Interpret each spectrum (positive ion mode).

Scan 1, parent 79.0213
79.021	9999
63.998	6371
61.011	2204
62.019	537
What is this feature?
C2H6OS, seen as [M+H]+; assigned to Dimethyl sulfoxide, C[S+](C)[O-]. (p = 0.90). RT = 7.8 min.
Assigned peaks: 61.011: C2H5S+ loss of H2O; 79.021: C2H7OS+ (precursor)
Structure candidates for C2H6OS [M+H]+, most likely first: Dimethyl sulfoxide, C[S+](C)[O-], p=90%; something else, p=10%

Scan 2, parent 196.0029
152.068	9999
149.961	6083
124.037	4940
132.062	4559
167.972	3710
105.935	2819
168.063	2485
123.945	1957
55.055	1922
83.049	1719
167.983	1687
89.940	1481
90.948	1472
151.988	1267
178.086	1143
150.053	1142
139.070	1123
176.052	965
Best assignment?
Probably not a sample metabolite as such: iron adduct ion, FeC4H12O5+. This scan alone may not settle the call. (p = 0.95). RT = 7.8 min

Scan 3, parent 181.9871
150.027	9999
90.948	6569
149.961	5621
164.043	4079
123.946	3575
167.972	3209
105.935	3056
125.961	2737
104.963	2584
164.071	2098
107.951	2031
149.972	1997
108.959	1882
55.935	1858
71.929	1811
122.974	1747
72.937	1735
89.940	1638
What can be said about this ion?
Reads as inorganic or metal-containing ion. (p = 0.80). RT = 7.8 min

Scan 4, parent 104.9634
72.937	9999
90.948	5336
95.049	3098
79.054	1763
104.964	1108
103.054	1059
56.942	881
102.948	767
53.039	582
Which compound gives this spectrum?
Probably not a sample metabolite as such: iron adduct ion, FeCH5O2+. (p = 0.97). RT = 7.8 min

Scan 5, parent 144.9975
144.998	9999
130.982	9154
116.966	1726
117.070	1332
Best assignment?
Reads as inorganic or metal-containing ion. (p = 0.80). RT = 7.8 min

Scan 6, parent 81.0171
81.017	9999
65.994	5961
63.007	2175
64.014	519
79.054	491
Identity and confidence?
Losses from the precursor: H2O to 63.007. RT = 7.8 min

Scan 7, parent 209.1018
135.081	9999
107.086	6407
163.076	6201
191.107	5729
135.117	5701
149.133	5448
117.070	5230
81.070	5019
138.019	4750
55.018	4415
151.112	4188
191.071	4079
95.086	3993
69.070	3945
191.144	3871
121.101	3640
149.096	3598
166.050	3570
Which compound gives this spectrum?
Best ion formula, uncertain: C8H17O6+. The call may need more than this one scan. RT = 7.9 min

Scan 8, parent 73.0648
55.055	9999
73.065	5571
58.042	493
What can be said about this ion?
C4H9O+; most likely C4H8O as [M+H]+. No structure assigned. (p = 0.95). RT = 7.9 min.
Assigned peaks: 55.055: C4H7+ loss of H2O; 73.065: C4H9O+ (precursor)
Structure candidates for C4H8O [M+H]+, most likely first: Butanone, CCC(C)=O, p=47%; 2-methylpropanal, CC(C)C=O, p=11%; something else, p=42%

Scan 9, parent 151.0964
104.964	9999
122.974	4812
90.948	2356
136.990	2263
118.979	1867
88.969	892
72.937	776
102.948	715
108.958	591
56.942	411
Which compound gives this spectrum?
C6H15O4+; most likely C6H14O4 as [M+H]+. No structure assigned. Much of the strong signal is not assigned to this ion. RT = 7.9 min

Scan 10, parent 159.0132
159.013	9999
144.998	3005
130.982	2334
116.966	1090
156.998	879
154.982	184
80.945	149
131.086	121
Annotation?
Losses from the precursor: C2H4 to 130.982, C3H6 to 116.966. RT = 7.9 min

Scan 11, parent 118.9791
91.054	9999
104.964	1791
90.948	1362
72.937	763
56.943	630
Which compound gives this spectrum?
Losses from the precursor: C2H4 to 90.948. RT = 7.9 min

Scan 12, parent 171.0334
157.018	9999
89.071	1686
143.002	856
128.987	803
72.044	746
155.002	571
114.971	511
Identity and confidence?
Probably not a sample metabolite as such: calcium adduct ion, CaC7H10NNa+. (p = 0.72). RT = 7.9 min

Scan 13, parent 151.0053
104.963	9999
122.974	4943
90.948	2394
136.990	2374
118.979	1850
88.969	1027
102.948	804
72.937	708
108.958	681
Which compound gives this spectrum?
Reads as inorganic or metal-containing ion. (p = 0.80). RT = 7.9 min

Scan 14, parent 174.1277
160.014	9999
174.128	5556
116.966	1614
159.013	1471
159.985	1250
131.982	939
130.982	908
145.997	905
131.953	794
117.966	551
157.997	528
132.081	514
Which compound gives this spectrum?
Best ion formula, uncertain: C12H16N+. The call may need more than this one scan. Much of the strong signal is not assigned to this ion. RT = 7.9 min

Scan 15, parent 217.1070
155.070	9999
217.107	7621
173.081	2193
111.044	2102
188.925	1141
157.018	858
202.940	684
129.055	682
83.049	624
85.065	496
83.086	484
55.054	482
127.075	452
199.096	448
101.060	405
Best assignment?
C10H17O5+; most likely C10H16O5 as [M+H]+. No structure assigned. (p = 0.81). RT = 7.9 min.
Assigned peaks: 55.054: C4H7+; 83.049: C5H7O+; 83.086: C6H11+; 85.065: C5H9O+; 101.060: C5H9O2+; 111.044: C6H7O2+; 127.075: C7H11O2+ loss of C3H6O3; 129.055: C6H9O3+ loss of C4H8O2; 155.070: C8H11O3+ loss of C2H6O2; 173.081: C8H13O4+ loss of C2H4O; 199.096: C10H15O4+ loss of H2O; 217.107: C10H17O5+ (precursor)
Structure candidates, most likely first: Lactone G (AA-DEG), O=C1CCCCC(=O)OCCOCCO1 as [M+H]+, p=21%; bis(2-hydroxyethyl) hexanedioate, O=C(CCCCC(=O)OCCO)OCCO as [M+H-H2O]+, p=6%; something else, p=73%

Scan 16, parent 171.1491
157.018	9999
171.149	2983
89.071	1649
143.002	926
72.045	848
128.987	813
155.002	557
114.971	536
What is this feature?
Best ion formula, uncertain: C9H19N2O+. Much of the strong signal is not assigned to this ion. RT = 7.9 min

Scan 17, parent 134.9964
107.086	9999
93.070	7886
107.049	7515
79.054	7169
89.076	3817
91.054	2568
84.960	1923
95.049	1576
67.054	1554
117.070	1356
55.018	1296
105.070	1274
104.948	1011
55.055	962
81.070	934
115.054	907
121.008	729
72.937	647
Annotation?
By mass alone: 55.018 C3H3O+. RT = 7.9 min

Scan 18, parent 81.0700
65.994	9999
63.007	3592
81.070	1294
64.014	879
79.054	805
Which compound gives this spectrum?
Composition C6H9+; not identified further. Possibly formed in the source. RT = 7.9 min

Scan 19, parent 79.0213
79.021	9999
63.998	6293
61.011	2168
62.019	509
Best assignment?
C2H6OS, seen as [M+H]+; assigned to Dimethyl sulfoxide, C[S+](C)[O-]. (p = 0.90). RT = 8.0 min.
Assigned peaks: 61.011: C2H5S+ loss of H2O; 79.021: C2H7OS+ (precursor)
Structure candidates for C2H6OS [M+H]+, most likely first: Dimethyl sulfoxide, C[S+](C)[O-], p=90%; something else, p=10%

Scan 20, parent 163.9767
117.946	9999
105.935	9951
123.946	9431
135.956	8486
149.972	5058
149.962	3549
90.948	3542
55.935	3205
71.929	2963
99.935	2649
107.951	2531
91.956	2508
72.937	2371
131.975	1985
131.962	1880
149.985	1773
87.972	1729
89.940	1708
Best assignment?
Reads as inorganic or metal-containing ion. (p = 0.80). RT = 8.0 min

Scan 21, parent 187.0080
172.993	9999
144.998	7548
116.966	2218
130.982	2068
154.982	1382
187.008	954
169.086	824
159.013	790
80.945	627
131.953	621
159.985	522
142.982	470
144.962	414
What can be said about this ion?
Losses from the precursor: CH4O to 154.982, C2H2O to 144.998. RT = 8.0 min

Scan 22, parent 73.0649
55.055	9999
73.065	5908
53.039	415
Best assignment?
C4H9O+; most likely C4H8O as [M+H]+. No structure assigned. (p = 0.95). RT = 8.1 min.
Assigned peaks: 55.055: C4H7+ loss of H2O; 73.065: C4H9O+ (precursor)
Structure candidates for C4H8O [M+H]+, most likely first: Butanone, CCC(C)=O, p=47%; 2-methylpropanal, CC(C)C=O, p=11%; something else, p=42%

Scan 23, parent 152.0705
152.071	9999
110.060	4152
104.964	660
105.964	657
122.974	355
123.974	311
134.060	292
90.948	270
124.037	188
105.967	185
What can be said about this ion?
Likely Acetaminophen, CC(=O)Nc1ccc(O)cc1 (C8H9NO2, [M+H]+). (p = 0.71). RT = 8.1 min.
Assigned peaks: 110.060: C6H8NO+ loss of C2H2O; 134.060: C8H8NO+ loss of H2O; 152.071: C8H10NO2+ (precursor)
Structure candidates for C8H9NO2 [M+H]+, most likely first: Acetaminophen, CC(=O)Nc1ccc(O)cc1, p=71%; 2-Acetamidophenol, CC(=O)Nc1ccccc1O, p=3%; something else, p=26%

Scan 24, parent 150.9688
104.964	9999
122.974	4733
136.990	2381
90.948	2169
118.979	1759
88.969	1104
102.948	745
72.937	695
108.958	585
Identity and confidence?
Reads as inorganic or metal-containing ion. (p = 0.80). RT = 8.1 min

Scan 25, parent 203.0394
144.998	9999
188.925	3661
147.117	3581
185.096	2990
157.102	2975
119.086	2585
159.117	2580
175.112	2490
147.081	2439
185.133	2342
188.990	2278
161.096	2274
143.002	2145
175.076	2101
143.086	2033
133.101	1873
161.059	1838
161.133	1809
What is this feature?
Unassigned. RT = 8.1 min

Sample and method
Mass spectrometer: Q Exactive HF
Study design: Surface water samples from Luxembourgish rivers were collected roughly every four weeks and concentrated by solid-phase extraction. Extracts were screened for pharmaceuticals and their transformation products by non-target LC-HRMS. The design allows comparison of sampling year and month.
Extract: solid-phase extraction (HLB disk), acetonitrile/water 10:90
Setting: river, Luxembourg monitoring
Material: river surface water
Method: LC-HRMS Q Exactive HF, positive mode
Dataset: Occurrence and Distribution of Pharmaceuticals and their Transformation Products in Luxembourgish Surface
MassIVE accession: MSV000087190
